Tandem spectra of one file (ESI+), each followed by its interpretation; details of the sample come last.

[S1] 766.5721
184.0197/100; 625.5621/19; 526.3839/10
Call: Tentative composition C44H81NO7P+. Much of the strong signal is not assigned to this ion. Elutes at 54.7 min.

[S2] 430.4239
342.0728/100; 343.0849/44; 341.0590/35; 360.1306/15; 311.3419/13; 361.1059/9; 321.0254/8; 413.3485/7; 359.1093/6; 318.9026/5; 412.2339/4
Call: Tentative composition C26H56NO3+. This ion alone may not settle the call. Much of the strong signal is not assigned to this ion. Elutes at 54.5 min.

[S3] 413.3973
109.0647/100 [C7H9O+]; 97.0646/75 [C6H9O+]; 395.3678/20; 212.2376/18; 240.2686/16; 156.1743/16; 109.1010/15 [C8H13+]; 394.4403/14; 296.3305/14; 301.1409/13; 95.0854/12 [C7H11+]; 352.3934/11; 97.1013/10 [C7H13+]; 356.3889/10; 123.0804/10 [C8H11O+]; 149.1327/10 [C11H17+]; 100.1121/9; 123.1167/7 [C9H15+]; 338.3759/6; 189.0166/6; 159.1161/6; 161.1328/6 [C12H17+]; 175.1472/5; 171.0103/5; 163.1129/5; 111.1173/5 [C8H15+]; 255.2136/5; 133.1004/5 [C10H13+]
Call: Tentative composition C26H53O3+. Estimated probability 0.68. Elutes at 54.4 min.

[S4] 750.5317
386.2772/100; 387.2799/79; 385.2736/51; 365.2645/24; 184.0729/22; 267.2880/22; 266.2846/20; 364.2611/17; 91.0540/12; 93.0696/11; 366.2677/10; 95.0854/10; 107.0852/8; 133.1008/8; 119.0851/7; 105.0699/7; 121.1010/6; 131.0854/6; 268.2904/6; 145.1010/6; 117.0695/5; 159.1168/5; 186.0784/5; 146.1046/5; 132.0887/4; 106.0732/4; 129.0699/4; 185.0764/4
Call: Small ions: 145.1010 C11H13+, 133.1008 C10H13+, 131.0854 C10H11+, 121.1010 C9H13+, 119.0851 C9H11+, 117.0695 C9H9+, 107.0852 C8H11+, 105.0699 C8H9+, 95.0854 C7H11+, 93.0696 C7H9+, 91.0540 C7H7+. Elutes at 54.5 min.

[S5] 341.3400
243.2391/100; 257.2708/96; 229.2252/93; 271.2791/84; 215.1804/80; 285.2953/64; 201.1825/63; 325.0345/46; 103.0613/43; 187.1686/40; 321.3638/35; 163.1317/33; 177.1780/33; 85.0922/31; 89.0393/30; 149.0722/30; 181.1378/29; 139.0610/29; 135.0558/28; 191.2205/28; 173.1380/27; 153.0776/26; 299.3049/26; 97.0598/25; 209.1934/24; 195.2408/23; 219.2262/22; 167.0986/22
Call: Tentative composition C22H45O2+. Much of the strong signal is not assigned to this ion. Elutes at 54.4 min.

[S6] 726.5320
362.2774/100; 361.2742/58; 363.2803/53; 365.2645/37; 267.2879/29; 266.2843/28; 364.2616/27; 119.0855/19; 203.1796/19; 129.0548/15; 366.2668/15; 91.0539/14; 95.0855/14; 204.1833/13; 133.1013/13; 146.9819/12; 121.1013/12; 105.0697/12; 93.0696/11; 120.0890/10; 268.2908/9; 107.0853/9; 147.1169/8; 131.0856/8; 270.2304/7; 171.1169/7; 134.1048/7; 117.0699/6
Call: Tentative composition C41H75NO7P+. The selected precursor is its M+2 isotope peak. Estimated probability 0.54. Elutes at 55.2 min.

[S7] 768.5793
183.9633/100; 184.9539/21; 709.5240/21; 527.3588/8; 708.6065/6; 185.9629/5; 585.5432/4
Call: Tentative composition C44H81NO7P+. The selected precursor is its M+2 isotope peak. Elutes at 54.7 min.

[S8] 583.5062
279.2681/100 [C19H35O+]; 95.0853/45 [C7H11+]; 121.1012/34 [C9H13+]; 93.0696/33 [C7H9+]; 97.0646/27 [C6H9O+]; 583.5086/25 [precursor]; 135.1169/25 [C10H15+]; 107.0853/24 [C8H11+]; 109.1010/21 [C8H13+]; 119.0854/20 [C9H11+]; 91.0538/19 [C7H7+]; 133.1016/14 [C10H13+]; 97.1009/14 [C7H13+]; 105.0698/13 [C8H9+]; 285.2212/12 [C20H29O+]; 131.0852/12 [C10H11+]; 117.0699/10 [C9H9+]; 123.1166/10 [C9H15+]; 203.1791/7 [C15H23+]; 147.1166/7 [C11H15+]; 149.1324/6 [C11H17+]; 145.1008/6 [C11H13+]; 159.1170/6 [C12H15+]; 201.1646/6 [C15H21+]; 157.1019/6 [C12H13+]; 111.1166/5 [C8H15+]; 509.4734/5 [C36H61O+ (loss of C3H6O2)]; 565.5042/5
Call: Tentative composition C39H67O3+. Estimated probability 0.51. Elutes at 55.3 min.

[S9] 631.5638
341.3051/100 [C21H41O3+]; 631.5671/73 [precursor]; 95.0854/47 [C7H11+]; 109.1011/31 [C8H13+]; 123.1169/16 [C9H15+]; 97.1011/15 [C7H13+]; 121.1013/13 [C9H13+]; 395.3157/13 [C24H43O4+]; 161.1327/11 [C12H17+]; 273.2578/10 [C20H33+]; 267.2686/9 [C18H35O+]; 137.1327/8 [C10H17+]; 135.1171/8 [C10H15+]; 111.1168/8 [C8H15+]; 97.0646/8 [C6H9O+]; 133.1015/8 [C10H13+]; 107.0855/7 [C8H11+]; 175.1484/7 [C13H19+]; 147.1169/7 [C11H15+]; 93.0697/6 [C7H9+]; 119.0856/5 [C9H11+]; 151.1482/4 [C11H19+]
Call: Ion C41H75O4+, likely [M+H-H2O]+ of C41H76O5; structure open. Estimated probability 0.91. Elutes at 54.3 min.

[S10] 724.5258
364.2472/100 [C21H34NO4+]; 361.2712/36; 706.5513/15
Call: Tentative composition C41H75NO7P+. A better scan would help confirm this. Estimated probability 0.70. Elutes at 54.9 min.

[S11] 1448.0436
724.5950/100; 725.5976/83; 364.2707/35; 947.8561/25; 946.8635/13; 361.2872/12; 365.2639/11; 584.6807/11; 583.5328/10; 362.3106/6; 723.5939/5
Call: Tentative composition C82H149N2O14P2+. This ion alone may not settle the call. Much of the strong signal is not assigned to this ion. Elutes at 55.3 min.

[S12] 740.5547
681.4828/100 [C37H71NaO7P+ (loss of C3H9N)]; 146.9819/70 [C2H5NaO4P+]; 535.5087/62; 557.4908/30; 740.5575/9 [precursor]; 184.0734/5
Call: Tentatively the lipid PC O-32:1 (C40H80NO7P, [M+Na]+). Estimated probability 0.55. Elutes at 54.6 min.

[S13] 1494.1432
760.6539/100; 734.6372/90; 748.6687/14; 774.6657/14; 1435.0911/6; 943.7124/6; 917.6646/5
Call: Tentative composition C80H164N2NaO16P2+. This ion alone may not settle the call. Much of the strong signal is not assigned to this ion. Elutes at 55.1 min.

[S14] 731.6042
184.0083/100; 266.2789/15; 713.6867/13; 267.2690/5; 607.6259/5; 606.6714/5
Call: The ion is C41H84N2O6P+. A better scan would help confirm this. Elutes at 54.6 min.

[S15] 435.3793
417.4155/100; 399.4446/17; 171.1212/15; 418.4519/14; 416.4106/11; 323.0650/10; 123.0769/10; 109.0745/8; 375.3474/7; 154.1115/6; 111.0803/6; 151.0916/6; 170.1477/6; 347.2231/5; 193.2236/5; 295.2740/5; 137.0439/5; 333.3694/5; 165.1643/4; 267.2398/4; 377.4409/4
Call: Tentative composition C26H52NaO3+. This ion alone may not settle the call. Elutes at 54.4 min.

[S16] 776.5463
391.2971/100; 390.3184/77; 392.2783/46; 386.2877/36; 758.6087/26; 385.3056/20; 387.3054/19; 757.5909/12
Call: Tentative composition C45H77NO7P+. The selected precursor is its M+2 isotope peak. Elutes at 55.0 min.

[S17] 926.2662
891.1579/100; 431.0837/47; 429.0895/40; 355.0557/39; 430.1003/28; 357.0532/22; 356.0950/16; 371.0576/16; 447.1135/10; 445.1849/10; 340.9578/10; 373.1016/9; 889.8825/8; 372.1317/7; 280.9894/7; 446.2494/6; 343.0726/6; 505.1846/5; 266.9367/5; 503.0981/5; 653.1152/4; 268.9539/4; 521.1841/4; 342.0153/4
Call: Likely siloxane background ion. A better scan would help confirm this. Estimated probability 0.93. Elutes at 54.2 min.

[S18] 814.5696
146.9820/100 [C2H5NaO4P+]; 755.4983/71 [C43H73NaO7P+ (loss of C3H9N)]; 631.5060/58; 279.2685/15 [C19H35O+]; 184.0735/14; 609.5241/11; 207.9984/8 [C3H8NNaO6P+]; 629.5490/8; 756.5020/6; 814.5734/5 [precursor]; 95.0854/5 [C7H11+]; 632.5118/5
Call: Probably PC O-38:6, C46H82NO7P, as [M+Na]+. Estimated probability 0.86. Elutes at 54.9 min.

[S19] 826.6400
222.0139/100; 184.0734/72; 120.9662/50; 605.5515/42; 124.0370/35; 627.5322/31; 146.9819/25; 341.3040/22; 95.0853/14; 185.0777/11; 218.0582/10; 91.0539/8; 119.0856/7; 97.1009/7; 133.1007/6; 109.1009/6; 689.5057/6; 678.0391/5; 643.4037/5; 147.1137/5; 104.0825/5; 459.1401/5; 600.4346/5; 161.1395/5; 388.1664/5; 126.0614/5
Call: Small ions: 133.1007 C10H13+, 119.0856 C9H11+, 109.1009 C8H13+, 97.1009 C7H13+, 95.0853 C7H11+, 91.0539 C7H7+. Elutes at 55.0 min.

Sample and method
Sample origin: Homo sapiens
Mass spectrometer: LTQ Orbitrap Velos
Sample metadata: time: 18 hours; treatment: MERS-CoV delta4b mutant infection; method: lipidomics, positive mode; material: Calu-3 2B4 cells
Study: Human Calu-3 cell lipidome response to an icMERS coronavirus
